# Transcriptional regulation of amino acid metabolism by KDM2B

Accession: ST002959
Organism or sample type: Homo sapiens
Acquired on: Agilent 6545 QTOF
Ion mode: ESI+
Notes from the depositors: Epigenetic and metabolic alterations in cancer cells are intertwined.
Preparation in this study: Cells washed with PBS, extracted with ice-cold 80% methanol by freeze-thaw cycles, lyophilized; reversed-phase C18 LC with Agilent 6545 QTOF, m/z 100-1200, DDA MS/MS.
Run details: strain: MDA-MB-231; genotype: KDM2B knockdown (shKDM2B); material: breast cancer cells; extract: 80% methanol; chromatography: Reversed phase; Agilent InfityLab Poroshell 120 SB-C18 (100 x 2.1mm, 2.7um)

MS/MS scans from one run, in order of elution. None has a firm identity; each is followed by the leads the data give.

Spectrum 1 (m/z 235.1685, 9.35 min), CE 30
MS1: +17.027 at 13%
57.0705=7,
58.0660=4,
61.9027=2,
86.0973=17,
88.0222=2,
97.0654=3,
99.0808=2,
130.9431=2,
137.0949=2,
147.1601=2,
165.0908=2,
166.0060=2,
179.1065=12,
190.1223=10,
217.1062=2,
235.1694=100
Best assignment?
Precursor loses C4H8 to 179.1065. By mass alone: 99.0808 C6H11O+, 97.0654 C6H9O+, 57.0705 C4H9+.

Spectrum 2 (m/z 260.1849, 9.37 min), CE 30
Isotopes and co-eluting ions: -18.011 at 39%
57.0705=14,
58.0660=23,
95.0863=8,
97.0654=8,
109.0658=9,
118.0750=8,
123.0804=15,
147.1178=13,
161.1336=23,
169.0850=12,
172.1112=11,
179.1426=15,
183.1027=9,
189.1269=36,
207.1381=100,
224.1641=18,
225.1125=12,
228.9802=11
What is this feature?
Tentative composition C13H26NO4+. Confidence 0.85.
Assigned peaks: 207.1381: C13H19O2+ loss of 2 H2O + NH3; 183.1027: C10H15O3+ loss of C3H11NO; 161.1336: C12H17+ loss of CH9NO4; 147.1178: C11H15+; 123.0804: C8H11O+; 109.0658: C7H9O+; 97.0654: C6H9O+; 95.0863: C7H11+; 57.0705: C4H9+

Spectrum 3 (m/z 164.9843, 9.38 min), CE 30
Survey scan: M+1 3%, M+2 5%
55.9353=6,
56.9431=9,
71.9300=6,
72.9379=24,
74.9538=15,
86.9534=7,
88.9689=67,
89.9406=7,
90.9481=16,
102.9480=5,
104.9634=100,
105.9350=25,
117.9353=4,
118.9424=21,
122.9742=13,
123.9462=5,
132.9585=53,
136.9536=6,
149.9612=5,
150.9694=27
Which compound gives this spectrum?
Likely inorganic or metal-containing ion. Confidence 0.80.

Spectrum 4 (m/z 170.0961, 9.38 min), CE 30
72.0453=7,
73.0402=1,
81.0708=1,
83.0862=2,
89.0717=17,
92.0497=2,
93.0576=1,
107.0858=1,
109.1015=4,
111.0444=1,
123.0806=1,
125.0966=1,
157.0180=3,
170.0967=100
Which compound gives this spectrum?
Ion formula C12H12N+; adduct and structure open.

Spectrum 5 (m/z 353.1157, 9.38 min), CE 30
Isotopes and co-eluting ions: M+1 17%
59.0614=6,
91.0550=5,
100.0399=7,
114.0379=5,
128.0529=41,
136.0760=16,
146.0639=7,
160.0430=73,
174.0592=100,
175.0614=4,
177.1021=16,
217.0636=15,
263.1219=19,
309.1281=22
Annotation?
[M+H]+ of C16H20N2O5S; best candidate, uncertain: Benzylpenicilloic acid, CC1(C)SC(C(NC(=O)Cc2ccccc2)C(=O)O)NC1C(=O)O. Likely class: Carboxylic acids and derivatives. Confidence 0.69.
Assigned peaks: 309.1281: C15H21N2O3S+ loss of CO2; 263.1219: C14H19N2OS+ loss of C2H2O4; 177.1021: C10H13N2O+; 174.0592: C7H12NO2S+; 160.0430: C6H10NO2S+; 146.0639: C6H12NOS+; 136.0760: C8H10NO+; 128.0529: C6H10NS+; 114.0379: C5H8NS+; 100.0399: C4H6NO2+; 91.0550: C7H7+; 59.0614: C2H7N2+
Chance of each structure for C16H20N2O5S [M+H]+: Benzylpenicilloic acid, CC1(C)SC(C(NC(=O)Cc2ccccc2)C(=O)O)NC1C(=O)O 69%; CC1(C)C(C(=O)O)N2C(=O)C(NC(=O)Cc3ccccc3)C2[SH]1O 7%; none of these 24%

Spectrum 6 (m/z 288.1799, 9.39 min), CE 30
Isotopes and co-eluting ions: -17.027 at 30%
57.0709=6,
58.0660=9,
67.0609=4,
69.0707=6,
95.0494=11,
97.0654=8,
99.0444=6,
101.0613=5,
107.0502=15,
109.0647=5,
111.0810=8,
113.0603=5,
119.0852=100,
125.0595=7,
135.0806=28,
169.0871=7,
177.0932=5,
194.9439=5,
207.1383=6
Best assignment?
Ion C14H26NO5+, likely [M+NH4]+ of C14H22O5; structure open. Confidence 0.84.
Assigned peaks: 207.1383: C13H19O2+ loss of CH7NO3; 169.0871: C9H13O3+; 135.0806: C9H11O+; 125.0595: C7H9O2+; 119.0852: C9H11+; 113.0603: C6H9O2+; 111.0810: C7H11O+; 109.0647: C7H9O+; 107.0502: C7H7O+; 99.0444: C5H7O2+; 97.0654: C6H9O+; 95.0494: C6H7O+; 69.0707: C5H9+; 57.0709: C4H9+

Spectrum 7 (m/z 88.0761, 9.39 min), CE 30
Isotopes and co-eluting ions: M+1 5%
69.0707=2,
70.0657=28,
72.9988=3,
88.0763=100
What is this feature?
Ion formula C4H10NO+; adduct and structure open. Confidence 0.92.
Assigned peaks: 88.0763: C4H10NO+ precursor; 70.0657: C4H8N+ loss of H2O
Chance of each structure: Diethanolamine, OCCNCCO as [M+H-H2O]+ 28%; 1,2-dimethylaziridin-2-ol, CN1CC1(C)O as [M+H]+ 5%; 2-(1-Aziridinyl)ethanol, OCCN1CC1 as [M+H]+ 4%; none of these 63%

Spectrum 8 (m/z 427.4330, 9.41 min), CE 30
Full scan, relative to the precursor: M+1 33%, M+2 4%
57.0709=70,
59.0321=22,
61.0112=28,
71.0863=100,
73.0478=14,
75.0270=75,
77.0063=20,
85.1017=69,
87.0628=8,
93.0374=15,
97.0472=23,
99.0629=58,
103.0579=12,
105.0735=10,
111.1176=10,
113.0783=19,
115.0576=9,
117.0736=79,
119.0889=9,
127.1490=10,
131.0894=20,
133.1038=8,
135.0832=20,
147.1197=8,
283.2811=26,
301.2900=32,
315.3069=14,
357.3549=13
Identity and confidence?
By mass alone: 127.1490 C9H19+, 111.1176 C8H15+, 85.1017 C6H13+, 71.0863 C5H11+.

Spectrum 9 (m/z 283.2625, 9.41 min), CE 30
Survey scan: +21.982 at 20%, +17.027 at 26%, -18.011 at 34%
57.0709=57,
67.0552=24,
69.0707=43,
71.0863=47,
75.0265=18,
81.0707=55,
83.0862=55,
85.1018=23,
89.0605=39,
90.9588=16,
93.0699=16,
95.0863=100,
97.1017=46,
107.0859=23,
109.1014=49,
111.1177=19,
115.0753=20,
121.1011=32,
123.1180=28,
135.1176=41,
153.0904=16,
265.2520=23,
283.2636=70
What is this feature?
Ion C18H35O2+, likely [M+H]+ of C18H34O2; structure open. Confidence 0.78.
Assigned peaks: 283.2636: C18H35O2+ precursor; 135.1176: C10H15+; 123.1180: C9H15+; 121.1011: C9H13+; 115.0753: C6H11O2+; 111.1177: C8H15+; 109.1014: C8H13+; 107.0859: C8H11+; 97.1017: C7H13+; 95.0863: C7H11+; 93.0699: C7H9+; 85.1018: C6H13+; 83.0862: C6H11+; 81.0707: C6H9+; 71.0863: C5H11+; 69.0707: C5H9+; 67.0552: C5H7+; 57.0709: C4H9+

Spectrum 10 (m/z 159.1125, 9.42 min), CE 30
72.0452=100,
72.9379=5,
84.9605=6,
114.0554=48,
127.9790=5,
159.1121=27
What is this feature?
[M+H]+ of C7H14N2O2; best candidate, uncertain: N,N-dimethylmorpholine-4-carboxamide, CN(C)C(=O)N1CCOCC1. Confidence 0.55.
Assigned peaks: 159.1121: C7H15N2O2+ precursor; 114.0554: C5H8NO2+ loss of C2H7N; 72.0452: C3H6NO+ loss of C4H9NO
Chance of each structure for C7H14N2O2 [M+H]+: N,N-dimethylmorpholine-4-carboxamide, CN(C)C(=O)N1CCOCC1 55%; none of these 45%

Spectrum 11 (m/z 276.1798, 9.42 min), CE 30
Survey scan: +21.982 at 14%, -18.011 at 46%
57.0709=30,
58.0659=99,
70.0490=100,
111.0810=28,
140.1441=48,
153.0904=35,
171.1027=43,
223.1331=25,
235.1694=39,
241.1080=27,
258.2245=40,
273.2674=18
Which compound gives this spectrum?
Tentative composition C13H26NO5+. This scan alone may not settle the call. Confidence 0.72.
Assigned peaks: 223.1331: C13H19O3+ loss of 2 H2O + NH3; 171.1027: C9H15O3+; 140.1441: C9H18N+; 111.0810: C7H11O+; 58.0659: C3H8N+; 57.0709: C4H9+

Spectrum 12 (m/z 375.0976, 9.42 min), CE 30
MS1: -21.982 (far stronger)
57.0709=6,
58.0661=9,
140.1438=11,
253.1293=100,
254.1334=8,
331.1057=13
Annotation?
Tentative composition C16H20N2NaO5S+.

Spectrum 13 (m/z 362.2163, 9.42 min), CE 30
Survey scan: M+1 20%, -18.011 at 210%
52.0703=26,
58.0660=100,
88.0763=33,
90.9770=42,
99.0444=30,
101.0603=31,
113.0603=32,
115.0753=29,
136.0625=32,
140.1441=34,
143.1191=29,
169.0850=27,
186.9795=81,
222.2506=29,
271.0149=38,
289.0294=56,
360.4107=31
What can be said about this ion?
Tentative composition C17H32NO7+. This scan alone may not settle the call. Some main peaks are unassigned, so the spectrum may be mixed.

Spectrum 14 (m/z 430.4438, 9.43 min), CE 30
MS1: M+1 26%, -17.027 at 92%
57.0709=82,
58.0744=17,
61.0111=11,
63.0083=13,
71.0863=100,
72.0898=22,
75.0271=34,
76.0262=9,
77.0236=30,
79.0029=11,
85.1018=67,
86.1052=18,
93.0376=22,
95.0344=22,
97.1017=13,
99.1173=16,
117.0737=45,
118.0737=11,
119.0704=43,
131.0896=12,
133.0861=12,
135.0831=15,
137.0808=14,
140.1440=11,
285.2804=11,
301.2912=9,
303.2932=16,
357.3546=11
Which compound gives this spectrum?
By mass alone: 140.1440 C9H18N+, 133.0861 C6H13O3+, 119.0704 C5H11O3+, 99.1173 C7H15+, 97.1017 C7H13+, 85.1018 C6H13+, 77.0236 C2H5O3+, 71.0863 C5H11+.

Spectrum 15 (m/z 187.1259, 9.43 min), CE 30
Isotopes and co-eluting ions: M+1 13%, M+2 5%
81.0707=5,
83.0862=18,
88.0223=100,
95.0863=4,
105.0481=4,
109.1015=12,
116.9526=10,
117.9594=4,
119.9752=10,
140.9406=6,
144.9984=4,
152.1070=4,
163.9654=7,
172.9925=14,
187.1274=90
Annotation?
Ion C9H19N2S+, likely [M+H]+ of C9H18N2S; structure open. Confidence 0.72.
Assigned peaks: 187.1274: C9H19N2S+ precursor; 109.1015: C8H13+ loss of CH6N2S; 105.0481: C3H9N2S+ loss of C6H10; 95.0863: C7H11+ loss of C2H8N2S; 88.0223: C3H6NS+ loss of C6H13N; 83.0862: C6H11+; 81.0707: C6H9+
Chance of each structure for C9H18N2S [M+H]+: 3-cyclohexyl-1,1-dimethylthiourea, CN(C)C(=S)NC1CCCCC1 45%; none of these 55%

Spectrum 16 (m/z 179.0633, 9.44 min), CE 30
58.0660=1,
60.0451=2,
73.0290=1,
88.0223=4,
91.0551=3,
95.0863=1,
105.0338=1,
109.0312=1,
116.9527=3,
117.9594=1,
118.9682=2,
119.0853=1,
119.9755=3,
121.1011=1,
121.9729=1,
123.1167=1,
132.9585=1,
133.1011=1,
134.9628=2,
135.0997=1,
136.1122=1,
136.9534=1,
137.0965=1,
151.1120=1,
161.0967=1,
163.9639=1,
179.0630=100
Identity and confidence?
Likely inorganic or metal-containing ion. This scan alone may not settle the call. Confidence 0.78.

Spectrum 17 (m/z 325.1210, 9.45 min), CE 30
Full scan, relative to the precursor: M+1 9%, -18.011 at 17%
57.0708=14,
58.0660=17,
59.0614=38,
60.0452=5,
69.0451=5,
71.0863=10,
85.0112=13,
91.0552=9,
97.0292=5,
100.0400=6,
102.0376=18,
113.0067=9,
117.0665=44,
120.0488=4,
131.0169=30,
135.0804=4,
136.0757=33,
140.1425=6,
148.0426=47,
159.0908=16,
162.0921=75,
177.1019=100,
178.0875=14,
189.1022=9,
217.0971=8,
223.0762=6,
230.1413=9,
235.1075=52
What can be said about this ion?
By mass alone: 136.0757 C8H10NO+, 117.0665 C4H9N2O2+, 100.0400 C4H6NO2+, 71.0863 C5H11+, 60.0452 C2H6NO+.

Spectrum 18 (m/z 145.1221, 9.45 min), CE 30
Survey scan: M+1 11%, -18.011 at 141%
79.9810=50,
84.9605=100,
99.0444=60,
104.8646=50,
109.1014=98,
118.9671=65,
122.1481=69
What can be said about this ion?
Ion C8H17O2+, likely [M+H]+ of C8H16O2; structure open. Some main peaks are unassigned, so the spectrum may be mixed.

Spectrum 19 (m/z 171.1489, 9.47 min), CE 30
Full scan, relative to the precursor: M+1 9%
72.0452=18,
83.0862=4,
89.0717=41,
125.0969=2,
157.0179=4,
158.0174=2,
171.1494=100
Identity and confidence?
[M+H]+ of C9H18N2O; best candidate, uncertain: 3-Cyclohexyl-1,1-dimethylurea, CN(C)C(=O)NC1CCCCC1. Confidence 0.65.
Assigned peaks: 171.1494: C9H19N2O+ precursor; 125.0969: C8H13O+ loss of CH6N2; 89.0717: C3H9N2O+ loss of C6H10; 83.0862: C6H11+ loss of C3H8N2O; 72.0452: C3H6NO+ loss of C6H13N
Chance of each structure for C9H18N2O [M+H]+: 3-Cyclohexyl-1,1-dimethylurea, CN(C)C(=O)NC1CCCCC1 65%; none of these 35%
